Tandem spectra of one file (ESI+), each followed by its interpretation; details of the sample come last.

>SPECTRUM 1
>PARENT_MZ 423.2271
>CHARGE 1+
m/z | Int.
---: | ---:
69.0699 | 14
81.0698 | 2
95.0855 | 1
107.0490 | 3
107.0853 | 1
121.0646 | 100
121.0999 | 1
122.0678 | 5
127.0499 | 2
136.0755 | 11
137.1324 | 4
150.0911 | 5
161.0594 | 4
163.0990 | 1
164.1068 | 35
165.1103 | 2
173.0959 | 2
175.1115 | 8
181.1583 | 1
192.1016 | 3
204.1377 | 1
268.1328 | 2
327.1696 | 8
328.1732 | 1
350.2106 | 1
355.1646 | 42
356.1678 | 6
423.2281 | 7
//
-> Likely Alternarizine B, COc1ccc(CC2C(=O)NC(Cc3ccc(OCC=C(C)C)cc3)C(=O)N2C)cc1 or a close isomer (C25H30N2O4, [M+H]+). Likely class: Carboxylic acids and derivatives. Elutes at 5.4 min.
Peak formulas, by exact mass: 423.2281 precursor; 355.1646 C20H23N2O4+ loss of C5H8; 327.1696 C19H23N2O3+ loss of C6H8O; 175.1115 C12H15O+; 164.1068 C10H14NO+; 150.0911 C9H12NO+; 136.0755 C8H10NO+; 121.0646 C8H9O+; 69.0699 C5H9+
Candidates for C25H30N2O4 [M+H]+, with the chance of each: Alternarizine B, COc1ccc(CC2C(=O)NC(Cc3ccc(OCC=C(C)C)cc3)C(=O)N2C)cc1: 0.74; something else: 0.26

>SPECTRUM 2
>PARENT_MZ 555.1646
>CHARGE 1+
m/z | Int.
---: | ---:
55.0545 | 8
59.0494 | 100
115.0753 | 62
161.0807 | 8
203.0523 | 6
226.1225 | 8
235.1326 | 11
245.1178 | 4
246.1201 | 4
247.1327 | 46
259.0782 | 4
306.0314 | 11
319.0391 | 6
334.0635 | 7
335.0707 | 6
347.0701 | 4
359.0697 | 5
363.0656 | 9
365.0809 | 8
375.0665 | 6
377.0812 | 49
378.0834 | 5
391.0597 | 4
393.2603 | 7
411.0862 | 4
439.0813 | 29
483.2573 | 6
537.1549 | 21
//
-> Neutral losses: H2O to 537.1549. Small ions: 161.0807 C7H13O4+, 115.0753 C6H11O2+, 59.0494 C3H7O+, 55.0545 C4H7+. Elutes at 5.2 min.

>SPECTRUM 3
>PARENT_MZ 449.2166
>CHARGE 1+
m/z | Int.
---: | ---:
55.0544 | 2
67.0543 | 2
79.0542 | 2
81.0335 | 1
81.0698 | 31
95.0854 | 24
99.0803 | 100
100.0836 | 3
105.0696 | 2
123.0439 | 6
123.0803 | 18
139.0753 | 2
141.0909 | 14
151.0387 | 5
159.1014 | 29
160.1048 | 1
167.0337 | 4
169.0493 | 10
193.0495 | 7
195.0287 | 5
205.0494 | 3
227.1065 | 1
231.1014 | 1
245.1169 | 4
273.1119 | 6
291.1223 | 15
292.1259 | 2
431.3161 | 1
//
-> Likely formula C24H32O8 ([M+H]+, ion C24H33O8+). Elutes at 5.2 min.
Peak formulas, by exact mass: 291.1223 C16H19O5+ loss of C8H14O3; 273.1119 C16H17O4+ loss of C8H16O4; 195.0287 C9H7O5+; 193.0495 C10H9O4+; 169.0493 C8H9O4+; 167.0337 C8H7O4+; 159.1014 C8H15O3+; 151.0387 C8H7O3+; 141.0909 C8H13O2+; 123.0803 C8H11O+; 123.0439 C7H7O2+; 99.0803 C6H11O+; 95.0854 C7H11+; 81.0698 C6H9+

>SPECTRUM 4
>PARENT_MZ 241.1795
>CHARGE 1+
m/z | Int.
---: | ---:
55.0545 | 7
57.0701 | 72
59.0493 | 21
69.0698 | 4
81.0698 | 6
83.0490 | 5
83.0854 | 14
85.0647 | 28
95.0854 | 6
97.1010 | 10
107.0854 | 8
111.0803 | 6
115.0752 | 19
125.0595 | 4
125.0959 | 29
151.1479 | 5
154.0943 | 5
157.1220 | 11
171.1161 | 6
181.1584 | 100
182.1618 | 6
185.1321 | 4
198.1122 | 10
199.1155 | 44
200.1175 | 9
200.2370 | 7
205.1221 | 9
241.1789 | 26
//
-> Likely formula C14H24O3 ([M+H]+, ion C14H25O3+). Elutes at 5.4 min.
Peak formulas, by exact mass: 241.1789 precursor; 181.1584 C12H21O+ loss of C2H4O2; 171.1161 C13H15+ loss of CH10O3; 157.1220 C9H17O2+ loss of C5H8O; 151.1479 C11H19+ loss of C3H6O3; 125.0959 C8H13O+ loss of C6H12O2; 125.0595 C7H9O2+ loss of C7H16O; 115.0752 C6H11O2+ loss of C8H14O; 111.0803 C7H11O+ loss of C7H14O2; 107.0854 C8H11+ loss of C6H14O3; 97.1010 C7H13+ loss of C7H12O3; 95.0854 C7H11+ loss of C7H14O3; 85.0647 C5H9O+ loss of C9H16O2; 83.0854 C6H11+ loss of C8H14O3; 83.0490 C5H7O+ loss of C9H18O2; 81.0698 C6H9+ loss of C8H16O3; 69.0698 C5H9+ loss of C9H16O3; 59.0493 C3H7O+ loss of C11H18O2; 57.0701 C4H9+ loss of C10H16O3; 55.0545 C4H7+ loss of C10H18O3

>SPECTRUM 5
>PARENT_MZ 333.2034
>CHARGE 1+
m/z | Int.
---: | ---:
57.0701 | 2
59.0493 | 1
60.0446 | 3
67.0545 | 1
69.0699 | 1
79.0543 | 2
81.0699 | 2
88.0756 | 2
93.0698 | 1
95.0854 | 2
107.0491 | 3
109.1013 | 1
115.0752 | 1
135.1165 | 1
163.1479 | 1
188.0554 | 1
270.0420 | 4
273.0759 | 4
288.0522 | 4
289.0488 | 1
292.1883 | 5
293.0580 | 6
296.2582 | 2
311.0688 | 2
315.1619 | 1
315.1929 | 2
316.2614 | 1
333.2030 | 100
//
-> The ion is C18H30NaO4+. This scan alone may not settle the call. Elutes at 5.4 min.

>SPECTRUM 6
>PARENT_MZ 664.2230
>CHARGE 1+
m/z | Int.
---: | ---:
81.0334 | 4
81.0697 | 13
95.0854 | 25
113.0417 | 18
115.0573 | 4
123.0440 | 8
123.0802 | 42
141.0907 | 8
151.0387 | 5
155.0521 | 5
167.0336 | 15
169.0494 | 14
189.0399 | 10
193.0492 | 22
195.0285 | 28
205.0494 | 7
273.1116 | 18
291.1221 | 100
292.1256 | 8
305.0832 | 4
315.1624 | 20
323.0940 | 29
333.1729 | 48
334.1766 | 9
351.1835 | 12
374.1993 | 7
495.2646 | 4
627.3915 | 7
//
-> Small ions: 169.0494 C8H9O4+, 141.0907 C8H13O2+, 123.0802 C8H11O+, 123.0440 C7H7O2+, 95.0854 C7H11+, 81.0697 C6H9+. Elutes at 5.4 min.

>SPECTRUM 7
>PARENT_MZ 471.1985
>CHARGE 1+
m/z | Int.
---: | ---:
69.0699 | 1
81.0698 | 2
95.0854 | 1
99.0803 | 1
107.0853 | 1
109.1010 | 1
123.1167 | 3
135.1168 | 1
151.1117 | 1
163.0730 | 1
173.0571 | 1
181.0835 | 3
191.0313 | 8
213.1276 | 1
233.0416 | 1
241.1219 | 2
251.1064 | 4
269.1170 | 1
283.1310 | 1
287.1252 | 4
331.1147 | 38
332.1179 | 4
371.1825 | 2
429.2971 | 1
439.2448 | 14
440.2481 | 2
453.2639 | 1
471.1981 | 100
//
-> Best ion formula, uncertain: C24H32NaO8+. Elutes at 5.2 min.
Peak formulas, by exact mass: 471.1981 precursor; 371.1825 C20H28NaO5+ loss of C4H4O3; 331.1147 C16H20NaO6+ loss of C8H12O2; 287.1252 C15H20NaO4+ loss of C9H12O4; 251.1064 C17H15O2+; 241.1219 C16H17O2+; 191.0313 C8H8NaO4+; 181.0835 C8H14NaO3+; 123.1167 C9H15+; 81.0698 C6H9+

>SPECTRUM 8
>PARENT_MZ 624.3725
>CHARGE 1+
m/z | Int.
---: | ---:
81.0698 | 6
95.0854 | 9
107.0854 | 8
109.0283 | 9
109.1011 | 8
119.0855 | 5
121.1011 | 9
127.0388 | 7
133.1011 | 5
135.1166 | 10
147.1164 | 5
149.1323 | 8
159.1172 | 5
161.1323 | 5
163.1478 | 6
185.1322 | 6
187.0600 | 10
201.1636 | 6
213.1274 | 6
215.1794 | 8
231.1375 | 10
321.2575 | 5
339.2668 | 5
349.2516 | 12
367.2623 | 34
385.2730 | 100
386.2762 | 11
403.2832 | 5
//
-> Small ions: 163.1478 C12H19+, 149.1323 C11H17+, 147.1164 C11H15+, 135.1166 C10H15+, 133.1011 C10H13+, 127.0388 C6H7O3+, 119.0855 C9H11+, 109.1011 C8H13+, 109.0283 C6H5O2+, 107.0854 C8H11+, 95.0854 C7H11+, 81.0698 C6H9+. Elutes at 5.3 min.

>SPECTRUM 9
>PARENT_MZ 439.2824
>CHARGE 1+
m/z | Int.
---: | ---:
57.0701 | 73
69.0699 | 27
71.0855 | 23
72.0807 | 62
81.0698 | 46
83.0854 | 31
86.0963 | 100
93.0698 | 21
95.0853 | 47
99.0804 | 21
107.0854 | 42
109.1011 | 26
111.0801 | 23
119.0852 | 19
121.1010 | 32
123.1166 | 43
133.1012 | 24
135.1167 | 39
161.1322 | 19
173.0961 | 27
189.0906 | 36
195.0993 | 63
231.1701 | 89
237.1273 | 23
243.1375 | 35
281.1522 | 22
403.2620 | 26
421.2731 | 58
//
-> Neutral losses: H2O to 421.2731, 2 H2O to 403.2620. Small ions: 161.1322 C12H17+, 135.1167 C10H15+, 133.1012 C10H13+, 123.1166 C9H15+, 119.0852 C9H11+, 111.0801 C7H11O+, 109.1011 C8H13+, 107.0854 C8H11+, 99.0804 C6H11O+, 95.0853 C7H11+, 93.0698 C7H9+, 86.0963 C5H12N+, 83.0854 C6H11+, 81.0698 C6H9+, 72.0807 C4H10N+, 71.0855 C5H11+, 69.0699 C5H9+, 57.0701 C4H9+. Candidate ion formulas, none certain: C22H40N4O3P+ (score 0.09, explains 94%). Elutes at 5.4 min.

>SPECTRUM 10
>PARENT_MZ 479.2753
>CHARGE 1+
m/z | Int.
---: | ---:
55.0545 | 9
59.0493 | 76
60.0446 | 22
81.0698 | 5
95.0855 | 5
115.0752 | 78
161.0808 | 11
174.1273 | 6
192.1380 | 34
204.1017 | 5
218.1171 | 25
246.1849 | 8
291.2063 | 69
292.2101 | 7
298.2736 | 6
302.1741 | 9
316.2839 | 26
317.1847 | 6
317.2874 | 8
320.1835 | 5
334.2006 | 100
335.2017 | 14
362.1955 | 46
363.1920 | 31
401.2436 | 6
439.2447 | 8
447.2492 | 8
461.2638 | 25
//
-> Likely formula C25H38N2O7 ([M+H]+, ion C25H39N2O7+). Elutes at 5.4 min.
Peak formulas, by exact mass: 461.2638 C25H37N2O6+ loss of H2O; 447.2492 C24H35N2O6+ loss of CH4O; 439.2447 C22H35N2O7+ loss of C3H4; 401.2436 C23H33N2O4+ loss of C2H6O3; 363.1920 C19H27N2O5+ loss of C6H12O2; 362.1955 C20H28NO5+ loss of C5H11NO2; 334.2006 C19H28NO4+ loss of C6H11NO3; 317.1847 C18H25N2O3+ loss of C7H14O4; 302.1741 C18H24NO3+ loss of C7H15NO4; 291.2063 C17H27N2O2+ loss of C8H12O5; 246.1849 C16H24NO+; 218.1171 C13H16NO2+; 204.1017 C12H14NO2+; 192.1380 C12H18NO+; 174.1273 C12H16N+; 161.0808 C7H13O4+; 115.0752 C6H11O2+; 95.0855 C7H11+; 81.0698 C6H9+; 60.0446 C2H6NO+; 59.0493 C3H7O+; 55.0545 C4H7+

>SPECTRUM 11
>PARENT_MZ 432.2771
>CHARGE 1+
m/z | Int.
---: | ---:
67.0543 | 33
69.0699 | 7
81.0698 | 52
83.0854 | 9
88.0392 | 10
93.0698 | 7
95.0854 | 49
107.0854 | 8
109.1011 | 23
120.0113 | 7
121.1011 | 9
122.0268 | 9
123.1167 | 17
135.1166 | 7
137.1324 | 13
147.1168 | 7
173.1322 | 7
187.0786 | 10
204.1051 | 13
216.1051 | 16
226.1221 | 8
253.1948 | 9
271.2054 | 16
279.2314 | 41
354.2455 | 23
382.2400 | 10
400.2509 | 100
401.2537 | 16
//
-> Likely formula C22H41NO5S ([M+H]+, ion C22H42NO5S+). Elutes at 5.2 min.
Peak formulas, by exact mass: 400.2509 C21H38NO4S+ loss of CH4O; 382.2400 C21H36NO3S+ loss of CH6O2; 354.2455 C20H36NO2S+ loss of C2H6O3; 279.2314 C18H31O2+ loss of C4H11NO3S; 271.2054 C19H27O+ loss of C3H15NO4S; 253.1948 C19H25+ loss of C3H17NO5S; 226.1221 C15H16NO+; 216.1051 C10H18NO2S+; 204.1051 C9H18NO2S+; 187.0786 C9H15O2S+; 173.1322 C13H17+; 147.1168 C11H15+; 137.1324 C10H17+; 135.1166 C10H15+; 123.1167 C9H15+; 122.0268 C3H8NO2S+; 120.0113 C3H6NO2S+; 109.1011 C8H13+; 107.0854 C8H11+; 95.0854 C7H11+; 93.0698 C7H9+; 88.0392 C3H6NO2+; 83.0854 C6H11+; 81.0698 C6H9+; 69.0699 C5H9+; 67.0543 C5H7+

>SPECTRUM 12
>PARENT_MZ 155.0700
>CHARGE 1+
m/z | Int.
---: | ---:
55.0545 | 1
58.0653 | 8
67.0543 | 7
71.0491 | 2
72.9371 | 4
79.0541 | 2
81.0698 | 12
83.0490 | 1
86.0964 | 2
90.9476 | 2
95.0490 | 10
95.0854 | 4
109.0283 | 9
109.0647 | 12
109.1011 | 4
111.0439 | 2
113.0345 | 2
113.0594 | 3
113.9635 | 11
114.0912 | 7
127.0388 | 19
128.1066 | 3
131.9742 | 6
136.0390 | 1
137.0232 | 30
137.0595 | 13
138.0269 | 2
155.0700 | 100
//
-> Likely formula C8H10O3 ([M+H]+, ion C8H11O3+). Elutes at 5.3 min.
Peak formulas, by exact mass: 155.0700 precursor; 137.0595 C8H9O2+ loss of H2O; 127.0388 C6H7O3+ loss of C2H4; 113.0594 C6H9O2+ loss of C2H2O; 111.0439 C6H7O2+ loss of C2H4O; 109.0647 C7H9O+ loss of CH2O2; 109.0283 C6H5O2+ loss of C2H6O; 95.0490 C6H7O+ loss of C2H4O2; 83.0490 C5H7O+ loss of C3H4O2; 81.0698 C6H9+ loss of C2H2O3; 79.0541 C6H7+ loss of C2H4O3; 71.0491 C4H7O+ loss of C4H4O2; 67.0543 C5H7+ loss of C3H4O3; 55.0545 C4H7+ loss of C4H4O3

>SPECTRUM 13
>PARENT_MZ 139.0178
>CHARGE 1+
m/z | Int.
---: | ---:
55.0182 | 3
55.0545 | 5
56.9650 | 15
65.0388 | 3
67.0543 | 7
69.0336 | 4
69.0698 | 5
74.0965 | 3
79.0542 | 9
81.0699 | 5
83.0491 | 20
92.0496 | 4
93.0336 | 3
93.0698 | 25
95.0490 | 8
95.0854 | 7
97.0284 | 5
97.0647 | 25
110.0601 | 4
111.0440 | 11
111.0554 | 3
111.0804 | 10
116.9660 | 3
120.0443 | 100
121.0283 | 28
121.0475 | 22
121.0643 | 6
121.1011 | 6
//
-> Reads as calcium adduct ion (CaC4H7N2O+). This scan alone may not settle the call. Elutes at 5.2 min.

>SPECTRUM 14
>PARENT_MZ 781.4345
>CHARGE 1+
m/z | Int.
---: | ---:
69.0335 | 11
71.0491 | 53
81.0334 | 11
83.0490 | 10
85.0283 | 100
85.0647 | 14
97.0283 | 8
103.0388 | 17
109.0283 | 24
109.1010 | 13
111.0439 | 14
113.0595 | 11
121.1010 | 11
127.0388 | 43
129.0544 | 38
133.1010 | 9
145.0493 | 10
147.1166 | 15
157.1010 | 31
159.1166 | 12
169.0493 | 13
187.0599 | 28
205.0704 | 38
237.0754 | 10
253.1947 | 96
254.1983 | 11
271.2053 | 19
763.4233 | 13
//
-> Likely formula C41H64O14 ([M+H]+, ion C41H65O14+). Likely class: Steroids and steroid derivatives. Elutes at 5.2 min.
Peak formulas, by exact mass: 763.4233 C41H63O13+ loss of H2O; 271.2053 C19H27O+; 253.1947 C19H25+; 237.0754 C12H13O5+; 205.0704 C8H13O6+; 187.0599 C8H11O5+; 169.0493 C8H9O4+; 159.1166 C12H15+; 157.1010 C12H13+; 147.1166 C11H15+; 145.0493 C6H9O4+; 133.1010 C10H13+; 129.0544 C6H9O3+; 127.0388 C6H7O3+; 113.0595 C6H9O2+; 111.0439 C6H7O2+; 109.1010 C8H13+; 109.0283 C6H5O2+; 103.0388 C4H7O3+; 97.0283 C5H5O2+; 85.0647 C5H9O+; 85.0283 C4H5O2+; 83.0490 C5H7O+; 81.0334 C5H5O+; 71.0491 C4H7O+; 69.0335 C4H5O+

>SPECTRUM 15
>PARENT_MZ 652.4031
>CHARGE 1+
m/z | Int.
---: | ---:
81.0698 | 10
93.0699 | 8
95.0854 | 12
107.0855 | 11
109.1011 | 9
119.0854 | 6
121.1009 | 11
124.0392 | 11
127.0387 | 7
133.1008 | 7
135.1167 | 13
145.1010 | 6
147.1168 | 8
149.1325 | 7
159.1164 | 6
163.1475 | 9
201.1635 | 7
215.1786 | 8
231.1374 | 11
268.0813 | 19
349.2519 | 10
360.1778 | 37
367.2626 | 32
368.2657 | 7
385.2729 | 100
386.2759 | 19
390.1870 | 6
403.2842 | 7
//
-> Small ions: 163.1475 C12H19+, 159.1164 C12H15+, 149.1325 C11H17+, 147.1168 C11H15+, 145.1010 C11H13+, 135.1167 C10H15+, 133.1008 C10H13+, 127.0387 C6H7O3+, 124.0392 C6H6NO2+, 119.0854 C9H11+, 109.1011 C8H13+, 107.0855 C8H11+, 95.0854 C7H11+, 93.0699 C7H9+, 81.0698 C6H9+. Candidate ion formulas, none certain: C35H58NO10+ (score 0.18, explains 94%). Elutes at 5.3 min.

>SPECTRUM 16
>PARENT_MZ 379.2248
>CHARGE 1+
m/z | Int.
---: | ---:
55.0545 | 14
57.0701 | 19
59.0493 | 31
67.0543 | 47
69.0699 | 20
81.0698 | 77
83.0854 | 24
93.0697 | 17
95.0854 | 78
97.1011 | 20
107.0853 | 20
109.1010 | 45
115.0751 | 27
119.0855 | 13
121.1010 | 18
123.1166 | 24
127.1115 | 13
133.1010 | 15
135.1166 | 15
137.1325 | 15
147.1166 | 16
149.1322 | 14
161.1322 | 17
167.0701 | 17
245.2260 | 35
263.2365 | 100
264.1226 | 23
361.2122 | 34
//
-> Best ion formula, uncertain: C25H31O3+. This scan alone may not settle the call. Elutes at 5.4 min.
Peak formulas, by exact mass: 167.0701 C9H11O3+; 161.1322 C12H17+; 149.1322 C11H17+; 147.1166 C11H15+; 137.1325 C10H17+; 135.1166 C10H15+; 133.1010 C10H13+; 127.1115 C8H15O+; 123.1166 C9H15+; 119.0855 C9H11+; 115.0751 C6H11O2+; 109.1010 C8H13+; 107.0853 C8H11+; 97.1011 C7H13+; 95.0854 C7H11+; 93.0697 C7H9+; 83.0854 C6H11+; 81.0698 C6H9+; 69.0699 C5H9+; 67.0543 C5H7+; 59.0493 C3H7O+; 57.0701 C4H9+; 55.0545 C4H7+
Candidates for C25H32O4 [M+H-H2O]+, with the chance of each: Melengestrol acetate, C=C1CC2C3C=C(C)C4=CC(=O)CCC4(C)C3CCC2(C)C1(OC(C)=O)C(C)=O: 0.19; something else: 0.81

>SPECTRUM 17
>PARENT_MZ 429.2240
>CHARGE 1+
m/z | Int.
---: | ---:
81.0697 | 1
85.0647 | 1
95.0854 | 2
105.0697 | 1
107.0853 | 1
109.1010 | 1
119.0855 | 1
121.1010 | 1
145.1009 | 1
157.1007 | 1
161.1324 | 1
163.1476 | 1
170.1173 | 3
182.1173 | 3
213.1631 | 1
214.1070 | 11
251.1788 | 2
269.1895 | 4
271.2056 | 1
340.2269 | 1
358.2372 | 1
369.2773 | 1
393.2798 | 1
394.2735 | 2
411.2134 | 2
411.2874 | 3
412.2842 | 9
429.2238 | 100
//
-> Best ion formula, uncertain: C23H34NaO6+. Elutes at 5.4 min.

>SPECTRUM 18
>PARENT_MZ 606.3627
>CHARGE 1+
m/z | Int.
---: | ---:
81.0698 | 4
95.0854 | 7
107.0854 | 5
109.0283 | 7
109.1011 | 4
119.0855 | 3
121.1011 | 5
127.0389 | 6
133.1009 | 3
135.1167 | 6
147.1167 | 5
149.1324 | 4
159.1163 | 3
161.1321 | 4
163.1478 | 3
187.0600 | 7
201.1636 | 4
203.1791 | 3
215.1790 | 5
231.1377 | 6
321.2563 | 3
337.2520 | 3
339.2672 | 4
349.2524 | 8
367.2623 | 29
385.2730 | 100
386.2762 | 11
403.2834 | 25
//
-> Best ion formula, uncertain: C33H52NO9+. Elutes at 5.3 min.
Peak formulas, by exact mass: 403.2834 C25H39O4+; 385.2730 C25H37O3+; 367.2623 C25H35O2+; 349.2524 C25H33O+; 339.2672 C24H35O+; 231.1377 C15H19O2+; 215.1790 C16H23+; 201.1636 C15H21+; 187.0600 C8H11O5+; 149.1324 C11H17+; 147.1167 C11H15+; 135.1167 C10H15+; 127.0389 C6H7O3+; 109.1011 C8H13+; 109.0283 C6H5O2+; 107.0854 C8H11+; 95.0854 C7H11+; 81.0698 C6H9+

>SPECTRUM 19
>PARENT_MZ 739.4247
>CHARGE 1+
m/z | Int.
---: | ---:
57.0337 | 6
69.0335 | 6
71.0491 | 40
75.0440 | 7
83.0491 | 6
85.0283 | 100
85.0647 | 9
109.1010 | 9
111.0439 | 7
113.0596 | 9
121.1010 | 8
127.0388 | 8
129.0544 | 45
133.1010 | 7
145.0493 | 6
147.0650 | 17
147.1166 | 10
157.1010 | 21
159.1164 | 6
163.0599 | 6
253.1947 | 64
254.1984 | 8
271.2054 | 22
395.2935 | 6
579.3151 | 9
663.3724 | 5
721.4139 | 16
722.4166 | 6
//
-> Tentatively CC1OC(OC2C(OC3CCC4(C)C(=CCC5C4CCC4(C)C5CC5OC6(CCC(CO)CO6)C(C)C54)C3)OC(CO)C(O)C2O)C(O)C(O)C1O or a related isomer (C39H62O13, [M+H]+). Likely class: Steroids and steroid derivatives. Elutes at 5.2 min.
Peak formulas, by exact mass: 721.4139 C39H61O12+ loss of H2O; 663.3724 C36H55O11+ loss of C3H8O2; 579.3151 C31H47O10+ loss of C8H16O3; 395.2935 C27H39O2+; 271.2054 C19H27O+; 253.1947 C19H25+; 163.0599 C6H11O5+; 159.1164 C12H15+; 157.1010 C12H13+; 147.1166 C11H15+; 147.0650 C6H11O4+; 145.0493 C6H9O4+; 133.1010 C10H13+; 129.0544 C6H9O3+; 127.0388 C6H7O3+; 113.0596 C6H9O2+; 111.0439 C6H7O2+; 109.1010 C8H13+; 85.0647 C5H9O+; 85.0283 C4H5O2+; 83.0491 C5H7O+; 75.0440 C3H7O2+; 71.0491 C4H7O+; 69.0335 C4H5O+; 57.0337 C3H5O+

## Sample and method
Source: Alternaria
MS platform: Q Exactive
Study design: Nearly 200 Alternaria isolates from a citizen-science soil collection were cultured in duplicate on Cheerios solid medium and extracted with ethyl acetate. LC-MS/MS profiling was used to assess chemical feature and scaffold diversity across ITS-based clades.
Extract: ethyl acetate
Method: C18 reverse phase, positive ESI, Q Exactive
Time: 3 weeks
Material: fungal culture extract
Data set: Chemical and Genetic Fungal Diversity
Keywords: LCMS, ALTERNARIA
